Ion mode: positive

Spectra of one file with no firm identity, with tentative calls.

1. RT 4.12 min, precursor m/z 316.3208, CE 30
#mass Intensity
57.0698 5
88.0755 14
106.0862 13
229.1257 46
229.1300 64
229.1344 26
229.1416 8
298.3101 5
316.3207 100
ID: The ion is C19H42NO2+.

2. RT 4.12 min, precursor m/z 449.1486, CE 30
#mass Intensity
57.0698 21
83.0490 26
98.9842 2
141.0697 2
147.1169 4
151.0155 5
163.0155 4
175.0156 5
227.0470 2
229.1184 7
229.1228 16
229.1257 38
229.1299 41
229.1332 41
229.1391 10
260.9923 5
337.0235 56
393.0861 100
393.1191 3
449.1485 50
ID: Losses from the precursor: C4H8 to 393.0861. Small ions: 83.0490 C5H7O+, 57.0698 C4H9+.

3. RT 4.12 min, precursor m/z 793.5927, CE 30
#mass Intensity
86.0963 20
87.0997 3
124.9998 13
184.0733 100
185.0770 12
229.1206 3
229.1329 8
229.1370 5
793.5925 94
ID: Likely the lipid PC O-38:6 (C46H82NO7P, [M+H]+). What was isolated is the M+1 isotope of that ion.

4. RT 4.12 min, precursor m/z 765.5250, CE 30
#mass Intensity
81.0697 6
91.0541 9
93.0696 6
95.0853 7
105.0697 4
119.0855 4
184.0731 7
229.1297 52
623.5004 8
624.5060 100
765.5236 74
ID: Tentative composition C43H75NO8P+. What was isolated is the M+1 isotope of that ion.

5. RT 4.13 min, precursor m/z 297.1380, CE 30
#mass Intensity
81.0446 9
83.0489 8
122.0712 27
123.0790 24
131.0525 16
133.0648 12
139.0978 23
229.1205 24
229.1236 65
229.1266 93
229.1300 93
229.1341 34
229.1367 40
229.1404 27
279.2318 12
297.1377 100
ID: Small ions: 139.0978 C6H11N4+, 122.0712 C6H8N3+, 83.0489 C5H7O+, 81.0446 C4H5N2+.

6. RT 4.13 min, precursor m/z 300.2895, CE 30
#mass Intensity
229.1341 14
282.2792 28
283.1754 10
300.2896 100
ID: Ion C18H38NO2+, likely [M+H]+ of C18H37NO2; structure open.
Fragment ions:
- 282.2792 = C18H36NO+ (H2O lost)
- 300.2896 = C18H38NO2+ precursor

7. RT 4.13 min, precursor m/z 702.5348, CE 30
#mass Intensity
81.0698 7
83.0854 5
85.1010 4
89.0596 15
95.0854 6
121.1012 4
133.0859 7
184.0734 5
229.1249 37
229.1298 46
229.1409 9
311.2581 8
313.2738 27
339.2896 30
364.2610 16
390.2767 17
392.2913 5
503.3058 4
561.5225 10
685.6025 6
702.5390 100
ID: Tentative composition C35H76NO12+. The call may need more than this one scan.
Fragment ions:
- 81.0698 = C6H9+
- 83.0854 = C6H11+
- 85.1010 = C6H13+
- 89.0596 = C4H9O2+
- 95.0854 = C7H11+
- 121.1012 = C9H13+
- 133.0859 = C6H13O3+
- 184.0734 = C9H12O4+•
- 311.2581 = C19H35O3+
- 313.2738 = C19H37O3+
- 339.2896 = C21H39O3+
- 364.2610 = C22H36O4+•
- 503.3058 = C22H47O12+ (C13H29N lost)
- 702.5390 = C35H76NO12+ precursor

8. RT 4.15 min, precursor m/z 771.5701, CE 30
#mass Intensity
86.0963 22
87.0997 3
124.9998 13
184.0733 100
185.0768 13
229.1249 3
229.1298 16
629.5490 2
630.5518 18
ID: Tentative composition C43H81NO8P+. What was isolated is the M+1 isotope of that ion.

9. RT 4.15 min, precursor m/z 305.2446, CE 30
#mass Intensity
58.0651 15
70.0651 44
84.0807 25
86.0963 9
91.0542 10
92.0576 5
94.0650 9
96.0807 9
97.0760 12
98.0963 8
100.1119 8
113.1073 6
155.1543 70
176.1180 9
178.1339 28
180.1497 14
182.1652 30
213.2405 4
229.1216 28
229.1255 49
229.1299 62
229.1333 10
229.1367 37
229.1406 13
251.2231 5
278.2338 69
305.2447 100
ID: Losses from the precursor: HCN to 278.2338. Small ions: 155.1543 C9H19N2+, 113.1073 C6H13N2+, 100.1119 C6H14N+, 98.0963 C6H12N+, 97.0760 C5H9N2+, 96.0807 C6H10N+, 94.0650 C6H8N+, 91.0542 C7H7+, 86.0963 C5H12N+, 84.0807 C5H10N+, 70.0651 C4H8N+, 58.0651 C3H8N+. Commonly read as 84.0807 (lysine or pipecolate immonium), 70.0651 (proline immonium), though other structures fit.

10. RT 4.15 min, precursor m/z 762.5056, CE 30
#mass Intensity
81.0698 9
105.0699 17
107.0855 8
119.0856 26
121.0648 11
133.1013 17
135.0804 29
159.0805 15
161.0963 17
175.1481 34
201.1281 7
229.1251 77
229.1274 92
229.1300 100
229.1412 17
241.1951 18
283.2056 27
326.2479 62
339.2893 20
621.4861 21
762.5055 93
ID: A weak lead: PE 38:7, C43H72NO8P, [M+H]+.
Fragment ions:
- 81.0698 = C6H9+
- 105.0699 = C8H9+
- 107.0855 = C8H11+
- 119.0856 = C9H11+
- 121.0648 = C8H9O+
- 133.1013 = C10H13+
- 135.0804 = C9H11O+
- 159.0805 = C11H11O+
- 161.0963 = C11H13O+
- 175.1481 = C13H19+
- 201.1281 = C14H17O+
- 241.1951 = C18H25+
- 283.2056 = C20H27O+
- 326.2479 = C22H32NO+
- 339.2893 = C21H39O3+
- 621.4861 = C41H65O4+ (C2H8NO4P lost)
- 762.5055 = C43H73NO8P+ precursor

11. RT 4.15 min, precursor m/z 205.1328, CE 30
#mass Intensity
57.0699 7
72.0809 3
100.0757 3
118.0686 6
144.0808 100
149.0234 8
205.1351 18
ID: Ion C12H17N2O+, likely [M+H]+ of C12H16N2O; structure open.
Fragment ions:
- 57.0699 = C4H9+ (C8H8N2O lost)
- 144.0808 = C10H10N+ (C2H7NO lost)
- 205.1351 = C12H17N2O+ precursor

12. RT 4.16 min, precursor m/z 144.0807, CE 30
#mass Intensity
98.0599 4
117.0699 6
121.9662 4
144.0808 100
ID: Tentative composition C10H10N+.

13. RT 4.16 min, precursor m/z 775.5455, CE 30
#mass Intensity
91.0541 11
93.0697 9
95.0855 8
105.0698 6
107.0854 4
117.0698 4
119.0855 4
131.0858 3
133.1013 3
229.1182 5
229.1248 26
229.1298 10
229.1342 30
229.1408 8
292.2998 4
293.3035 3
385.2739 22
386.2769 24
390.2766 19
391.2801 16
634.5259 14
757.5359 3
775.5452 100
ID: Likely the lipid PE O-40:8 (C45H76NO7P, [M+H]+). What was isolated is the M+1 isotope of that ion.

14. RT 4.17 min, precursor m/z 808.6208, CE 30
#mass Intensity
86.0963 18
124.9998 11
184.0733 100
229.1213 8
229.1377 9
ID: Tentative composition C47H87NO7P+.
Fragment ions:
- 86.0963 = C5H12N+
- 124.9998 = C2H6O4P+
- 184.0733 = C5H15NO4P+

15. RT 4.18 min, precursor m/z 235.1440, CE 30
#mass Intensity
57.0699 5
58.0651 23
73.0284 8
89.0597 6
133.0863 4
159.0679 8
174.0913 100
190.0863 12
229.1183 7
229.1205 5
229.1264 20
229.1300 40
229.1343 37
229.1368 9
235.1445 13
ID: Losses from the precursor: C2H7N to 190.0863. Small ions: 89.0597 C4H9O2+, 73.0284 C3H5O2+, 58.0651 C3H8N+.

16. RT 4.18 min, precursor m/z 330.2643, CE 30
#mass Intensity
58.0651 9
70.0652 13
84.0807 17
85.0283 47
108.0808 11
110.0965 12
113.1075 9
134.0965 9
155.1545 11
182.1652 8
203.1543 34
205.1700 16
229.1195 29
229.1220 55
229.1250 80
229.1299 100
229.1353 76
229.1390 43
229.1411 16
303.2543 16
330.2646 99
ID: Losses from the precursor: HCN to 303.2543. Small ions: 155.1545 C9H19N2+, 113.1075 C6H13N2+, 110.0965 C7H12N+, 108.0808 C7H10N+, 85.0283 C4H5O2+, 84.0807 C5H10N+, 70.0652 C4H8N+, 58.0651 C3H8N+. Commonly read as 84.0807 (lysine or pipecolate immonium), though other structures fit.
